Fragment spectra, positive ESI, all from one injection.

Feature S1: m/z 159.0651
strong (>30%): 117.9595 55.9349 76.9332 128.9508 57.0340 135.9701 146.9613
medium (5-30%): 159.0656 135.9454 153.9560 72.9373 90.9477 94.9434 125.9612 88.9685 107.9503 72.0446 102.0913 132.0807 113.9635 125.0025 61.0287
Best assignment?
Likely formula C7H10O4 ([M+H]+, ion C7H11O4+). Much of the strong signal is not assigned to this ion. RT 5.0 min.

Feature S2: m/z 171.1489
strong (>30%): 89.0710 [C3H9N2O+ (loss of C6H10)] 171.1493 [C9H19N2O+ precursor] 148.9771 72.0447 [C3H6NO+ (loss of C6H13N)] 130.9664
medium (5-30%): 125.9610 83.0856 [C6H11+ (loss of C3H8N2O)] 89.9398 107.9505 55.0546 [C4H7+]
weak (<5%): 129.9522 128.9507 146.9612 93.0574 147.9629 166.9876 116.9722 92.0497 90.0744 167.0278 61.0871
Identity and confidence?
[M+H]+ of C9H18N2O; a weak lead is 3-Cyclohexyl-1,1-dimethylurea, CN(C)C(=O)NC1CCCCC1 or something close to it. RT 5.1 min.
Chance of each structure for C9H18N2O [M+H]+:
  3-Cyclohexyl-1,1-dimethylurea, CN(C)C(=O)NC1CCCCC1: 0.35
  none of these: 0.65

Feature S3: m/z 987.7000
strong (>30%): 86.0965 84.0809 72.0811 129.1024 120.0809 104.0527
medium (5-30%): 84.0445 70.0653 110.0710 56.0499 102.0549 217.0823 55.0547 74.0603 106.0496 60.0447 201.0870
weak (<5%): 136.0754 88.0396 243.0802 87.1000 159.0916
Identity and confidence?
By mass alone: 129.1024 C6H13N2O+, 120.0809 C8H10N+, 110.0710 C5H8N3+, 106.0496 C3H8NO3+, 102.0549 C4H8NO2+, 86.0965 C5H12N+, 84.0809 C5H10N+, 84.0445 C4H6NO+, 74.0603 C3H8NO+, 72.0811 C4H10N+, 70.0653 C4H8N+, 60.0447 C2H6NO+, 56.0499 C3H6N+, 55.0547 C4H7+. RT 5.0 min.

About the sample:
Source: Mus musculus
MS platform: Q Exactive
Extract: methanol-water (1:1)
Method: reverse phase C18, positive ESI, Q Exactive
Data set: ABX 3D Mouse Plates 1-16
Accession: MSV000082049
